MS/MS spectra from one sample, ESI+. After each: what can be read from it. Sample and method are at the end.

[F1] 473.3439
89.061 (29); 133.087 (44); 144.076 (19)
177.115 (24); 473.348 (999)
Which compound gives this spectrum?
Likely formula C24H50O7 ([M+Na]+, ion C24H50NaO7+). Class: Organooxygen compounds. Estimated probability 0.83. It comes off at 7.4 min.
Chance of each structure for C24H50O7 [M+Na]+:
Hexaethylene glycol monododecyl ether, CCCCCCCCCCCCOCCOCCOCCOCCOCCOCCO 46%
not listed 54%

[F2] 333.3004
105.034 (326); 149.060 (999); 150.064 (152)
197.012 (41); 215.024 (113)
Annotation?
Ion formula probably C19H41O4+. A better scan would help confirm this. It comes off at 7.5 min.

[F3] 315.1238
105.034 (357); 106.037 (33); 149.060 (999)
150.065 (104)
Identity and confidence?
Likely Diethylene glycol dibenzoate, O=C(OCCOCCOC(=O)c1ccccc1)c1ccccc1 or a close isomer (C18H18O5, [M+H]+). Estimated probability 0.89. It comes off at 7.3 min.
Chance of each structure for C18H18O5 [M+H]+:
Diethylene glycol dibenzoate, O=C(OCCOCCOC(=O)c1ccccc1)c1ccccc1 42%
not listed 58%
Peaks:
m/z 105.034 C7H5O+
m/z 149.060 C9H9O2+ loss of C9H10O3

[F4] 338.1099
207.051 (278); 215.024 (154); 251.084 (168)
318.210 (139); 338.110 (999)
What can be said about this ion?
Ion formula probably C18H18NaO5+. What was isolated is the M+1 isotope of that ion. It comes off at 7.6 min.

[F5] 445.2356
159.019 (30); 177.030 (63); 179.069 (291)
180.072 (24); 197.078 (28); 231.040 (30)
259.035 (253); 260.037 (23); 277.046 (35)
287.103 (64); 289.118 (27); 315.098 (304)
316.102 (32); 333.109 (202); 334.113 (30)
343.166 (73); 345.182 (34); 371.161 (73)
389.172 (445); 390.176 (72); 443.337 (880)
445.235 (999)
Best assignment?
Ion formula probably C20H39NaO7P+. Estimated probability 0.90. It comes off at 7.5 min.
Peaks:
m/z 177.030 C4H11NaO4P+
m/z 179.069 C8H12NaO3+
m/z 259.035 C8H13NaO6P+ loss of C12H26O
m/z 277.046 C8H15NaO7P+ loss of C12H24
m/z 287.103 C11H21NaO5P+ loss of C9H18O2
m/z 315.098 C12H21NaO6P+ loss of C8H18O
m/z 333.109 C12H23NaO7P+ loss of C8H16
m/z 371.161 C16H29NaO6P+ loss of C4H10O
m/z 389.172 C16H31NaO7P+ loss of C4H8
m/z 445.235 C20H39NaO7P+ (precursor)

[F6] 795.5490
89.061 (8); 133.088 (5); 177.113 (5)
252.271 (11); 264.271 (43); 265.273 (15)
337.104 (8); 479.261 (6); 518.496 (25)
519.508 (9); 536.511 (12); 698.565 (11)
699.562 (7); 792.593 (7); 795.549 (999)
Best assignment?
Ion formula probably C39H80NaO14+. Another ion of the same compound would help confirm this. It comes off at 7.4 min.

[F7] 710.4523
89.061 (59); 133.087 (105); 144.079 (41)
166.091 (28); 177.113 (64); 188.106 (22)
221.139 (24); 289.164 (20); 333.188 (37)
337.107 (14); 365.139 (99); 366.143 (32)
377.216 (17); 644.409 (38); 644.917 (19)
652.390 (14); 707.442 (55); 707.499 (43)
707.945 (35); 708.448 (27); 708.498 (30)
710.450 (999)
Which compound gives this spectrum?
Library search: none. No formula scored well. Fragments with one fitting formula: 89.061 C4H9O2+. Possible markers: 89.061 (polyethylene glycol unit). It comes off at 7.1 min.

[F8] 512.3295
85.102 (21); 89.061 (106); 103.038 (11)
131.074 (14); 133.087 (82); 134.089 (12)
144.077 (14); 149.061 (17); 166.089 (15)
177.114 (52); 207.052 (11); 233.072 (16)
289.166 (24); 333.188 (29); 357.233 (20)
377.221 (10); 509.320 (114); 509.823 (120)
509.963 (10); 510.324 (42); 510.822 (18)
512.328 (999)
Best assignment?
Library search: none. No formula scored well. Fragments with one fitting formula: 103.038 C4H7O3+, 89.061 C4H9O2+, 85.102 C6H13+. Possible markers: 89.061 (polyethylene glycol unit). It comes off at 7.2 min.

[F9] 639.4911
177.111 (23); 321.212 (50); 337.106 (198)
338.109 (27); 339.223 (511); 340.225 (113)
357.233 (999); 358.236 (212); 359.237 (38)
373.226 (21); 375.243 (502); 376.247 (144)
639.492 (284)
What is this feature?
Ion formula probably C36H67N2O7+. This spectrum alone may not be enough to confirm it. It comes off at 7.2 min.

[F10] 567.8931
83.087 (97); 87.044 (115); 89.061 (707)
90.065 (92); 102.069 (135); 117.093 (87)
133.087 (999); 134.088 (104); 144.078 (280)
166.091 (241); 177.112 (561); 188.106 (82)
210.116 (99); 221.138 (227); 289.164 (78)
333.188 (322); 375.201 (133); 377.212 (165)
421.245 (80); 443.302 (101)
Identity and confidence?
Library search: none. No formula scored well. Fragments with one fitting formula: 89.061 C4H9O2+, 87.044 C4H7O2+, 83.087 C6H11+. Possible markers: 89.061 (polyethylene glycol unit). It comes off at 7.8 min.

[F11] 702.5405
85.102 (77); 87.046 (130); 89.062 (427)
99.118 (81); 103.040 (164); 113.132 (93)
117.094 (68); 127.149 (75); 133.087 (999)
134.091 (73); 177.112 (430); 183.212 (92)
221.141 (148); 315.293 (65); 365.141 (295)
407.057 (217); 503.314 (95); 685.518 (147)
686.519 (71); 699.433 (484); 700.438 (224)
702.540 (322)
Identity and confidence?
[M+NH4]+ of C35H72O12; a weak lead is CCCCCCCCCCCCCOCCOCCOCCOCCOCCOCCOCCOCCOCCOCCOCCO or something close to it. Estimated probability 0.50. It comes off at 7.4 min.
Chance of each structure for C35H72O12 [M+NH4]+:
CCCCCCCCCCCCCOCCOCCOCCOCCOCCOCCOCCOCCOCCOCCOCCO 34%
CC(C)CCCCCCCCCCOCCOCCOCCOCCOCCOCCOCCOCCOCCOCCOCCO 6%
not listed 60%
Peaks:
m/z 85.102 C6H13+
m/z 87.046 C4H7O2+
m/z 89.062 C4H9O2+
m/z 99.118 C7H15+
m/z 103.040 C4H7O3+
m/z 113.132 C8H17+
m/z 127.149 C9H19+
m/z 133.087 C6H13O3+
m/z 177.112 C8H17O4+
m/z 183.212 C13H27+
m/z 221.141 C10H21O5+
m/z 503.314 C22H47O12+ loss of C13H29N
m/z 685.518 C35H73O12+ loss of NH3
m/z 702.540 C35H76NO12+ (precursor)

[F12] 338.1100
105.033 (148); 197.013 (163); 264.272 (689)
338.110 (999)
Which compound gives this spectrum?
Ion formula probably C18H18NaO5+. What was isolated is the M+1 isotope of that ion. It comes off at 7.0 min.

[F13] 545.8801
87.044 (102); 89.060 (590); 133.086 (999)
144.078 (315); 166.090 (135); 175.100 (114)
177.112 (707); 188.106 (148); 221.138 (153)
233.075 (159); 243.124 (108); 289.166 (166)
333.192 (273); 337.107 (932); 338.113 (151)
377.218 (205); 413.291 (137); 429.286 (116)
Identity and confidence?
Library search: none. No formula scored well. Fragments with one fitting formula: 89.060 C4H9O2+, 87.044 C4H7O2+. Possible markers: 89.060 (polyethylene glycol unit). It comes off at 7.8 min.

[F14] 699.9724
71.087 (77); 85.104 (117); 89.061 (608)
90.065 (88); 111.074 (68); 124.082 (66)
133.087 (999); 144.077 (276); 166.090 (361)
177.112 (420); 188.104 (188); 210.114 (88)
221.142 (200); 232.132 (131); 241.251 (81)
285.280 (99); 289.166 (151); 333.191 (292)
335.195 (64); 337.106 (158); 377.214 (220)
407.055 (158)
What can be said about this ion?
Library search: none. No formula scored well. Fragments with one fitting formula: 89.061 C4H9O2+, 71.087 C5H11+. Possible markers: 89.061 (polyethylene glycol unit). It comes off at 7.7 min.

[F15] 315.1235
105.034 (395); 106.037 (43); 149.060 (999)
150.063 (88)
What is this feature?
Likely Diethylene glycol dibenzoate, O=C(OCCOCCOC(=O)c1ccccc1)c1ccccc1 or a close isomer (C18H18O5, [M+H]+). Estimated probability 0.89. It comes off at 7.7 min.
Chance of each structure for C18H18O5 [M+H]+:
Diethylene glycol dibenzoate, O=C(OCCOCCOC(=O)c1ccccc1)c1ccccc1 42%
not listed 58%
Peaks:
m/z 105.034 C7H5O+
m/z 149.060 C9H9O2+ loss of C9H10O3

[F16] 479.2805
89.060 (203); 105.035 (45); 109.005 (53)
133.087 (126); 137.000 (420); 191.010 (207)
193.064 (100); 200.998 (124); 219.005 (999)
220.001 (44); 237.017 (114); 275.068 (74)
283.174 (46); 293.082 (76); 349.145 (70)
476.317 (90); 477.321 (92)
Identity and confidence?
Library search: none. Formula candidates: C23H44O8P+ (86% of fragment height). Fragments with one fitting formula: 89.060 C4H9O2+. Possible markers: 89.060 (polyethylene glycol unit). It comes off at 7.4 min.

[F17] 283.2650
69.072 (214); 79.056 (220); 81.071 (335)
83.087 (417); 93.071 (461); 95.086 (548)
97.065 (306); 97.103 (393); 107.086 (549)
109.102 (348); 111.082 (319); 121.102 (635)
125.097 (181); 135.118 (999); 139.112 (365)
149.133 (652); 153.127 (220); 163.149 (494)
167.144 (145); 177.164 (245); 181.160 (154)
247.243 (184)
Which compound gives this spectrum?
The ion is C18H35O2+. A better scan would help confirm this. Estimated probability 0.95. It comes off at 7.1 min.
Peaks:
m/z 79.056 C6H7+
m/z 81.071 C6H9+
m/z 83.087 C6H11+
m/z 93.071 C7H9+ loss of C11H26O2
m/z 95.086 C7H11+ loss of C11H24O2
m/z 97.065 C6H9O+ loss of C12H26O
m/z 97.103 C7H13+ loss of C11H22O2
m/z 107.086 C8H11+ loss of C10H24O2
m/z 109.102 C8H13+ loss of C10H22O2
m/z 111.082 C7H11O+ loss of C11H24O
m/z 121.102 C9H13+ loss of C9H22O2
m/z 125.097 C8H13O+ loss of C10H22O
m/z 135.118 C10H15+ loss of C8H20O2
m/z 139.112 C9H15O+ loss of C9H20O
m/z 149.133 C11H17+ loss of C7H18O2
m/z 153.127 C10H17O+ loss of C8H18O
m/z 167.144 C11H19O+ loss of C7H16O
m/z 181.160 C12H21O+ loss of C6H14O
m/z 247.243 C18H31+ loss of 2 H2O

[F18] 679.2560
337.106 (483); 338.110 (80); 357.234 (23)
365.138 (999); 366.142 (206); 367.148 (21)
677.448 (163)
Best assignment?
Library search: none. Formula candidates: C40H39O10+ (84% of fragment height). It comes off at 7.3 min.

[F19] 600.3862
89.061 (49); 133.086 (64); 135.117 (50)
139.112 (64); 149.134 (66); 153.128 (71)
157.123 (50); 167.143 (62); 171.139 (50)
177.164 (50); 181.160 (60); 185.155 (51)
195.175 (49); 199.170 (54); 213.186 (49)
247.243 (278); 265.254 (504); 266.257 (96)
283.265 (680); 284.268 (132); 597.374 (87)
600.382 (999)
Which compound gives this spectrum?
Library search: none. No formula scored well. Fragments with one fitting formula: 149.134 C11H17+, 89.061 C4H9O2+. It comes off at 7.2 min.

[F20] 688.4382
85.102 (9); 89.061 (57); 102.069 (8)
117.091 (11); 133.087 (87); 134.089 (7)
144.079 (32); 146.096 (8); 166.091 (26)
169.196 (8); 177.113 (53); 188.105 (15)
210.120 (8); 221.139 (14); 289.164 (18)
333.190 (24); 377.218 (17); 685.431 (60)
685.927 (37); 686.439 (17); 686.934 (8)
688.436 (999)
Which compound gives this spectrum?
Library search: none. No formula scored well. Fragments with one fitting formula: 169.196 C12H25+, 89.061 C4H9O2+, 85.102 C6H13+. Possible markers: 89.061 (polyethylene glycol unit). It comes off at 7.1 min.

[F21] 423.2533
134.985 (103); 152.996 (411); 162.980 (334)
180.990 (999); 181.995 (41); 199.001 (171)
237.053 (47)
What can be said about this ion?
[M+H]+ of C20H39O7P; best candidate, uncertain: dibutyl 2-dibutoxyphosphorylbutanedioate, CCCCOC(=O)CC(C(=O)OCCCC)P(=O)(OCCCC)OCCCC. A better scan would help confirm this. Estimated probability 0.57. It comes off at 7.5 min.
Chance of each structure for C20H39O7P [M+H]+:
dibutyl 2-dibutoxyphosphorylbutanedioate, CCCCOC(=O)CC(C(=O)OCCCC)P(=O)(OCCCC)OCCCC 57%
not listed 43%
Peaks:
m/z 134.985 C3H4O4P+
m/z 152.996 C3H6O5P+
m/z 162.980 C4H4O5P+
m/z 180.990 C4H6O6P+
m/z 237.053 C8H14O6P+ loss of C12H26O

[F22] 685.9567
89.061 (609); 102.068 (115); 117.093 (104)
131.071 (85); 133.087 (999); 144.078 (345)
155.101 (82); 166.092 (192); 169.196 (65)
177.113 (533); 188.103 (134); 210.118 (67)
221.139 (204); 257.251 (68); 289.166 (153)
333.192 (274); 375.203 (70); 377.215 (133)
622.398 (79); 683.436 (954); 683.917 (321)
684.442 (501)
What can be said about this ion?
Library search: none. No formula scored well. Fragments with one fitting formula: 169.196 C12H25+, 117.093 C6H13O2+, 89.061 C4H9O2+. Possible markers: 89.061 (polyethylene glycol unit). It comes off at 7.1 min.

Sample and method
Sample origin: Homo sapiens
MS platform: maXis
Preparation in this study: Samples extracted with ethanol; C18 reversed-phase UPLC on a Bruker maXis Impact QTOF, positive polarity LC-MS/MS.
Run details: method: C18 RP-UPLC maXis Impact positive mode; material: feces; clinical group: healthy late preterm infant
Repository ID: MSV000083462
